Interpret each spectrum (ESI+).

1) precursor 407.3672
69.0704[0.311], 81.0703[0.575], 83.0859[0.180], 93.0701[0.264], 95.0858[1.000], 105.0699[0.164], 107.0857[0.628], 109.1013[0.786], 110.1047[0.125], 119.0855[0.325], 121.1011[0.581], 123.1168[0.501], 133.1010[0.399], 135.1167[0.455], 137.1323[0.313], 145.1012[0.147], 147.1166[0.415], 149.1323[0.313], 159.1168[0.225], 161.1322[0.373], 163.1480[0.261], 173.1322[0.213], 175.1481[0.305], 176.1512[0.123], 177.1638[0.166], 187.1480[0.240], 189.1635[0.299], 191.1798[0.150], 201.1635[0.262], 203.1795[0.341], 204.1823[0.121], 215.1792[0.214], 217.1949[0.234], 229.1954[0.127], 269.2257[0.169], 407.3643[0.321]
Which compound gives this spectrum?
Low-mass fragments fit 137.1323 C10H17+, 119.0855 C9H11+, 109.1013 C8H13+, 107.0857 C8H11+, 95.0858 C7H11+, 93.0701 C7H9+, 81.0703 C6H9+, 69.0704 C5H9+. Retention time: 475 s.

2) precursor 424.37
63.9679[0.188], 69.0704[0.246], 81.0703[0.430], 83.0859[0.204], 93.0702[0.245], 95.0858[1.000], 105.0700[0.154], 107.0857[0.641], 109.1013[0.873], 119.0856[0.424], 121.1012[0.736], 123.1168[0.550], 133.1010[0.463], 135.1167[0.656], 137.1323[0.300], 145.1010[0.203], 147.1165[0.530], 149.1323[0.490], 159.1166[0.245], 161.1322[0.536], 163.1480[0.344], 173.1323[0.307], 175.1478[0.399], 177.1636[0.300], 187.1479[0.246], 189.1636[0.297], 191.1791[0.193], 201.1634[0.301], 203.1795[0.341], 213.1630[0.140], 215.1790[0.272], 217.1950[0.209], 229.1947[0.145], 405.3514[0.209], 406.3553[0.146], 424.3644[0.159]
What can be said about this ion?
Low-mass fragments fit 137.1323 C10H17+, 119.0856 C9H11+, 109.1013 C8H13+, 107.0857 C8H11+, 95.0858 C7H11+, 93.0702 C7H9+, 81.0703 C6H9+, 69.0704 C5H9+. Retention time: 476 s.

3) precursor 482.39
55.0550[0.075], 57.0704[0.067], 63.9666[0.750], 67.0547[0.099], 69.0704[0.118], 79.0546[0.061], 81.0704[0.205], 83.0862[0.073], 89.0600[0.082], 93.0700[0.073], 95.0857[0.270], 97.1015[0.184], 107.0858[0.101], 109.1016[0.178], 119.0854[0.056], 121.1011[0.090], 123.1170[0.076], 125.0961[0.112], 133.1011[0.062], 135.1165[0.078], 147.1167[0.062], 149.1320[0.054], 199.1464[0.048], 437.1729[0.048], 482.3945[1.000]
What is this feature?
Low-mass fragments fit 125.0961 C8H13O+, 109.1016 C8H13+, 107.0858 C8H11+, 97.1015 C7H13+, 95.0857 C7H11+, 81.0704 C6H9+, 69.0704 C5H9+, 67.0547 C5H7+. Retention time: 476 s.

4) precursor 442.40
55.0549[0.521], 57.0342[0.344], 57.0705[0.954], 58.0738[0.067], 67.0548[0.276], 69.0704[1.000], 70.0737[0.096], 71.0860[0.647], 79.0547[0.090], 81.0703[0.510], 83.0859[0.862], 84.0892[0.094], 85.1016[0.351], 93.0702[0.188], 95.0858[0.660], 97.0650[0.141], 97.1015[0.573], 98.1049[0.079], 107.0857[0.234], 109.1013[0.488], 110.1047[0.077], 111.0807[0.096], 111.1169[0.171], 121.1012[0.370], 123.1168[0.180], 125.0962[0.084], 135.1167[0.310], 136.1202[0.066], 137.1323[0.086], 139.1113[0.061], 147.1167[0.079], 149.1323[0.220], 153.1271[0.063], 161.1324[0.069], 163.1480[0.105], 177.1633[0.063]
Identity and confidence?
Low-mass fragments fit 97.1015 C7H13+, 95.0858 C7H11+, 83.0859 C6H11+, 81.0703 C6H9+, 71.0860 C5H11+, 69.0704 C5H9+, 57.0705 C4H9+, 55.0549 C4H7+. Retention time: 476 s.

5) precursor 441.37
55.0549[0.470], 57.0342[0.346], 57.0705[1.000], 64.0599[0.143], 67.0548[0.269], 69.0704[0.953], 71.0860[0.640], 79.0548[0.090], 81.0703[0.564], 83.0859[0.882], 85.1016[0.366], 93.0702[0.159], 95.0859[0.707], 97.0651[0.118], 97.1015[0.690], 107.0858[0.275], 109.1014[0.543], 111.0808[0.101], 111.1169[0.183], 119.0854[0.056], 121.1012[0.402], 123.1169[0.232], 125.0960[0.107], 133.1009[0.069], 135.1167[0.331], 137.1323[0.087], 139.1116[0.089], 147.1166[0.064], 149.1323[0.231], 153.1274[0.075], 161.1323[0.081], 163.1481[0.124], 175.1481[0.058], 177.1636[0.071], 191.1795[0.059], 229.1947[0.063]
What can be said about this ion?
Low-mass fragments fit 109.1014 C8H13+, 97.1015 C7H13+, 95.0859 C7H11+, 83.0859 C6H11+, 81.0703 C6H9+, 71.0860 C5H11+, 69.0704 C5H9+, 57.0705 C4H9+. Retention time: 476 s.

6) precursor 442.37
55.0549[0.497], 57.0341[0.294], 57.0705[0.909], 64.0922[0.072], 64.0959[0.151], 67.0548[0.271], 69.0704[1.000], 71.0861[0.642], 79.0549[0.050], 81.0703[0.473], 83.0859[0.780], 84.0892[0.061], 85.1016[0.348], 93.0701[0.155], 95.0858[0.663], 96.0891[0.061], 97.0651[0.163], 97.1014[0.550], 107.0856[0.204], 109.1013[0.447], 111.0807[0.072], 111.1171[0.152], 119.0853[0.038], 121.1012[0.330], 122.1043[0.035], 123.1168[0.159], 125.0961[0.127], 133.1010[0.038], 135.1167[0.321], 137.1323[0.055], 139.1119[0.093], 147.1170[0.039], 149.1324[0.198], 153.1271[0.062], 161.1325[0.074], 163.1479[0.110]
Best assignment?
Low-mass fragments fit 97.1014 C7H13+, 95.0858 C7H11+, 83.0859 C6H11+, 81.0703 C6H9+, 71.0861 C5H11+, 69.0704 C5H9+, 57.0705 C4H9+, 55.0549 C4H7+. Retention time: 477 s.

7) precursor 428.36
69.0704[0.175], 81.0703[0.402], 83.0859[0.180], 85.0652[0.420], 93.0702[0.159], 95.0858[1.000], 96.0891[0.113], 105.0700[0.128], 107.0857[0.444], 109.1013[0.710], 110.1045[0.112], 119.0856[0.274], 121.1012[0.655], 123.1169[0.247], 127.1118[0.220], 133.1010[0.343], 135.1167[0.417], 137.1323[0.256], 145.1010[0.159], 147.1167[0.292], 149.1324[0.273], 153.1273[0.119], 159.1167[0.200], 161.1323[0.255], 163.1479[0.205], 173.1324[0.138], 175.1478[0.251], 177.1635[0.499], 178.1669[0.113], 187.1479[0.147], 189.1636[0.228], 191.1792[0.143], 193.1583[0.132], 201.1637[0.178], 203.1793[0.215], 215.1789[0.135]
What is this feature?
Ion formula probably C29H47O2+. The selected precursor is its M+1 isotope peak. Retention time: 478 s.

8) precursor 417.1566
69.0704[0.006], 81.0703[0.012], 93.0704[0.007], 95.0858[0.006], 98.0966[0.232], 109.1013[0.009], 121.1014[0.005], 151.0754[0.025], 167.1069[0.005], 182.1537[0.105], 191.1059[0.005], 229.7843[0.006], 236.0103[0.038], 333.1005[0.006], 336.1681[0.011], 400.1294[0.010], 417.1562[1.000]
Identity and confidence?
Low-mass fragments fit 98.0966 C6H12N+, 81.0703 C6H9+. Retention time: 479 s.

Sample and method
Source: Euphorbiaceae
MS platform: Q-Exactive Plus
Preparation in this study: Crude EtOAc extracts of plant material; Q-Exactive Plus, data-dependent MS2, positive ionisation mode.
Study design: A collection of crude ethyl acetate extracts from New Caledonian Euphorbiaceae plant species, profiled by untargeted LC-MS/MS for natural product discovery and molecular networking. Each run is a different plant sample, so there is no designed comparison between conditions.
Setting: New Caledonia
Material: plant crude extract
Extract: ethyl acetate
Method: Q-Exactive Plus, ddMS2, positive mode
Title: New Caledonian Euphorbiaceae part1
